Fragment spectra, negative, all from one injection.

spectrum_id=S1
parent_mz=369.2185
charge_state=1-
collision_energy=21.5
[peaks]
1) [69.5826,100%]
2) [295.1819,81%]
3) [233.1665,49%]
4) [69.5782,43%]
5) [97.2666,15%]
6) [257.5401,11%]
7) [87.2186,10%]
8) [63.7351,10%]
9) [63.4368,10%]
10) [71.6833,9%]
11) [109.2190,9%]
Tentative composition C22H29N2O3-. Some main peaks are unassigned, so the spectrum may be mixed. Retention time: 15.4 min.

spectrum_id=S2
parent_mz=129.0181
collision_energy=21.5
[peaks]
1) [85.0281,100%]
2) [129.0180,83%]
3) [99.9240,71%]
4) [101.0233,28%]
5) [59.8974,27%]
Likely inorganic or metal-containing ion. A better scan would help confirm this. The spectrum may be mixed. Retention time: 15.5 min.

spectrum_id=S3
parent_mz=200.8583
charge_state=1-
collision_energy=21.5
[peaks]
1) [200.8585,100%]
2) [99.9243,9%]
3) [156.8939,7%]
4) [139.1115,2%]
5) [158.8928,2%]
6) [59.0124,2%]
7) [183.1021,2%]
Likely inorganic or metal-containing ion. Retention time: 15.5 min.

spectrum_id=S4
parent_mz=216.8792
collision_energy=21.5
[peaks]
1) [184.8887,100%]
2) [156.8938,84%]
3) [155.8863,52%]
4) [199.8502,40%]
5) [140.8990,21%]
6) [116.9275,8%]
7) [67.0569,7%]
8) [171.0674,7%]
Likely inorganic or metal-containing ion. The spectrum may be mixed. Retention time: 15.5 min.

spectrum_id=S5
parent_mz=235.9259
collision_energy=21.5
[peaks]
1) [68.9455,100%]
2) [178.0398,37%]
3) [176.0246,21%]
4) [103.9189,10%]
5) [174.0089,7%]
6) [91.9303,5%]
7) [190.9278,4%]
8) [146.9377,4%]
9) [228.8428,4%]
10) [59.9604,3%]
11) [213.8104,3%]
Likely inorganic or metal-containing ion. Retention time: 15.5 min.

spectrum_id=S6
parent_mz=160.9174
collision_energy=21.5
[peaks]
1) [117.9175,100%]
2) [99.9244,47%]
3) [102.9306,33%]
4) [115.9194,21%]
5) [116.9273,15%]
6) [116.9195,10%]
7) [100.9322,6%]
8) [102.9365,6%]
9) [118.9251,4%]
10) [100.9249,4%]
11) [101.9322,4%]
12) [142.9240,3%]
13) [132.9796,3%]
Likely inorganic or metal-containing ion. The spectrum may be mixed. Retention time: 15.5 min.

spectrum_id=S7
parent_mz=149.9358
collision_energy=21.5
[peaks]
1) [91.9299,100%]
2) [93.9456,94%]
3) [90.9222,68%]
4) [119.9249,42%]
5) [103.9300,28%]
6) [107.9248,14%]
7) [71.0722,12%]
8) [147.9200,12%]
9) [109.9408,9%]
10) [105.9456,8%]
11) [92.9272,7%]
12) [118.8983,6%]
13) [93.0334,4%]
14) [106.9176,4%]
Likely inorganic or metal-containing ion. Retention time: 15.5 min.

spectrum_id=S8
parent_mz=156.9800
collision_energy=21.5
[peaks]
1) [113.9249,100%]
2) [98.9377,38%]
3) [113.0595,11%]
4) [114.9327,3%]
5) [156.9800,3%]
Likely inorganic or metal-containing ion. Retention time: 15.5 min.

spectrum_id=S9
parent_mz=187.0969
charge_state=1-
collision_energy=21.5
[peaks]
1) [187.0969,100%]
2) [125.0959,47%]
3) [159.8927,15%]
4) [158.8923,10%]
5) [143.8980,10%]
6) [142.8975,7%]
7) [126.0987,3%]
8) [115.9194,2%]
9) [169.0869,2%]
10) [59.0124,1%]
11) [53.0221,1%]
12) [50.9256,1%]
Likely inorganic or metal-containing ion. A better scan would help confirm this. Retention time: 15.5 min.

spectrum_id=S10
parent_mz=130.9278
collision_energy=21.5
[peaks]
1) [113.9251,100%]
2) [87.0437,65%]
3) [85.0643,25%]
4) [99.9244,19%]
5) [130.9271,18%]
Likely inorganic or metal-containing ion. The spectrum may be mixed. Retention time: 15.5 min.

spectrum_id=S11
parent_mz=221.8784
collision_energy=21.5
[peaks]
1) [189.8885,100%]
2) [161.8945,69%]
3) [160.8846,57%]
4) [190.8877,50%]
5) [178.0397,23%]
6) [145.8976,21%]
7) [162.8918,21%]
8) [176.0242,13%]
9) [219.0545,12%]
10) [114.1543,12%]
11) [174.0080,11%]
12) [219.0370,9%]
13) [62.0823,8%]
Likely inorganic or metal-containing ion. Retention time: 15.5 min.

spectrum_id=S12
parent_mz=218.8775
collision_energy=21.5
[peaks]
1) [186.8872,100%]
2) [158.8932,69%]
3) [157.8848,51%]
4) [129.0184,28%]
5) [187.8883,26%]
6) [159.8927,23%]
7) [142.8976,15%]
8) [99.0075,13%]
Likely inorganic or metal-containing ion. The spectrum may be mixed. Retention time: 15.5 min.

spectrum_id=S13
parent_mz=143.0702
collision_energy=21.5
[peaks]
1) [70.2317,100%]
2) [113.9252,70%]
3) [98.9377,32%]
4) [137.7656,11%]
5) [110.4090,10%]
Likely inorganic or metal-containing ion. The spectrum may be mixed. Retention time: 15.5 min.

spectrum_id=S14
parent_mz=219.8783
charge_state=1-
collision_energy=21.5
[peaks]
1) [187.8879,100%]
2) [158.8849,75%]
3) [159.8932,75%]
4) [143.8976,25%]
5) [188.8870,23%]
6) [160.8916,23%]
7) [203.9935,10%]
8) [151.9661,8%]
Likely inorganic or metal-containing ion. Retention time: 15.5 min.

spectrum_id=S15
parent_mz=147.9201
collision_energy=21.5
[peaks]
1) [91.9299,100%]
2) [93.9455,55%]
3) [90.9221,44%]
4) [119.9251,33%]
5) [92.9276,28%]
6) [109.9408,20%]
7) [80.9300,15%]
Likely inorganic or metal-containing ion. Retention time: 15.5 min.

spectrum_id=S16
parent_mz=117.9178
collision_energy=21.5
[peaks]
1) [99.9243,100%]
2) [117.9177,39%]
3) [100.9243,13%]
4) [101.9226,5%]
Likely inorganic or metal-containing ion. A better scan would help confirm this. The spectrum may be mixed. Retention time: 15.5 min.

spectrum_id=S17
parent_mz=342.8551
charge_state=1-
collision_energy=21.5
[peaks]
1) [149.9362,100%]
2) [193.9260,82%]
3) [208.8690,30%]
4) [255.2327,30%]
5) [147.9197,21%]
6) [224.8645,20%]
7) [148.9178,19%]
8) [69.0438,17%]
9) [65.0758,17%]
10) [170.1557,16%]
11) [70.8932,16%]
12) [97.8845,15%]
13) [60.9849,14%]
Likely inorganic or metal-containing ion. Retention time: 15.5 min.

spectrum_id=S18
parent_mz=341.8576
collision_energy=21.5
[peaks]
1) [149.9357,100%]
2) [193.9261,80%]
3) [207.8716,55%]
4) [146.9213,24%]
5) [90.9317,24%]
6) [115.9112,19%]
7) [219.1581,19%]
Likely inorganic or metal-containing ion. Retention time: 15.5 min.

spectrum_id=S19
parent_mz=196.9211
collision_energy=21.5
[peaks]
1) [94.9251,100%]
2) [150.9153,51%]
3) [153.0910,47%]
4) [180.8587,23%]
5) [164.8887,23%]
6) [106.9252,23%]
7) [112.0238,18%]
Likely inorganic or metal-containing ion. Retention time: 15.5 min.

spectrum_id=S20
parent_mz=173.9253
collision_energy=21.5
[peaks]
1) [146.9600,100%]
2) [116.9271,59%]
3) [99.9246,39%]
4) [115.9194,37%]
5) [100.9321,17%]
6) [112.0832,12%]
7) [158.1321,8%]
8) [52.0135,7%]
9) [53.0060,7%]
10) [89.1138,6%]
Likely inorganic or metal-containing ion. Retention time: 15.6 min.

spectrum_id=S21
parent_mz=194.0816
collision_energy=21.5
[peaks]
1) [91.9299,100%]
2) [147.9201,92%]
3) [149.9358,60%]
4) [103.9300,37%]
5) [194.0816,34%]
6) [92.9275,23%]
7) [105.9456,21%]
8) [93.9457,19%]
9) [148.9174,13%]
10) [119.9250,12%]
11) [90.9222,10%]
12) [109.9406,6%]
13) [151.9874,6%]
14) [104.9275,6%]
Likely inorganic or metal-containing ion. The spectrum may be mixed. Retention time: 15.6 min.

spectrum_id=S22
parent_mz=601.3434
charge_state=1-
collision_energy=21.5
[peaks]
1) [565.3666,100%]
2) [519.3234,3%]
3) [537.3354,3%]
Precursor loses HCl to 565.3666. Candidate ion formulas, none certain: C32H55ClO6P-, score 0.13. Retention time: 15.6 min.

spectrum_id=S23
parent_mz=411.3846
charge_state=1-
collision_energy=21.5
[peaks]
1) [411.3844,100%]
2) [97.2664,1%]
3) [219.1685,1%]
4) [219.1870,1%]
Tentative composition C26H51O3-. A better scan would help confirm this. Retention time: 15.6 min.

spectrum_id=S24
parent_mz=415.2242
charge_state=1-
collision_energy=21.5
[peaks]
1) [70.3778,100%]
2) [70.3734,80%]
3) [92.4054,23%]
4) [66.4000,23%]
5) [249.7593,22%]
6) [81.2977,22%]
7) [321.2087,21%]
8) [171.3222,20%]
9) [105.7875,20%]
Tentative composition C23H31N2O5-. This ion alone may not settle the call. Some main peaks are unassigned, so the spectrum may be mixed. Retention time: 15.6 min.

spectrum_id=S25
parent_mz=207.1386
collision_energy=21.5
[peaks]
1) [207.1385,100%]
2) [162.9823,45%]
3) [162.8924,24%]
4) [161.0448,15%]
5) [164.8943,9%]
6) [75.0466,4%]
Likely inorganic or metal-containing ion. The spectrum may be mixed. Retention time: 15.6 min.

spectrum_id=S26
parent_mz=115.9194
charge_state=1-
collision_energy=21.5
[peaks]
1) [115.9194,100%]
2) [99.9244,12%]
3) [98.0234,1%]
Likely inorganic or metal-containing ion. Retention time: 15.6 min.

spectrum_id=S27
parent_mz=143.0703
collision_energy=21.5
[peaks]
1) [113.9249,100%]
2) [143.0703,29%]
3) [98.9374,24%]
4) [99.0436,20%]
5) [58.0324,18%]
Likely inorganic or metal-containing ion. A better scan would help confirm this. The spectrum may be mixed. Retention time: 15.7 min.

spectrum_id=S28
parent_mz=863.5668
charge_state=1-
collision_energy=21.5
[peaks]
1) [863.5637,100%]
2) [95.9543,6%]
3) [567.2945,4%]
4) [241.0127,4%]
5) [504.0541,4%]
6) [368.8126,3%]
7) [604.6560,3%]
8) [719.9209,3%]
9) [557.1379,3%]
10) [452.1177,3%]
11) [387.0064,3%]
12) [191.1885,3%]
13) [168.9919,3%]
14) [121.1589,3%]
Tentative composition C45H84O13P-. Retention time: 15.7 min.

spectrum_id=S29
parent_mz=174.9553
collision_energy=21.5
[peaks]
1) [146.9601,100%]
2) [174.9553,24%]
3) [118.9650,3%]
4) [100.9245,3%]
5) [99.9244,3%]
Likely inorganic or metal-containing ion. Retention time: 15.7 min.

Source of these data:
Organism: Solanum lycopersicum
Acquired on: Thermo Q Exactive Plus Orbitrap
Preparation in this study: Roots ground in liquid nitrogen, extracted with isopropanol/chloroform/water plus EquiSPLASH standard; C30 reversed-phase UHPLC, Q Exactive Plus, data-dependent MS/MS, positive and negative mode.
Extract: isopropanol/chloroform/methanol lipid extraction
Method: C30 reversed phase, negative mode
Strain: Moneymaker
Material: roots
Treatment: hypoxia (48 h waterlogging)
Dataset: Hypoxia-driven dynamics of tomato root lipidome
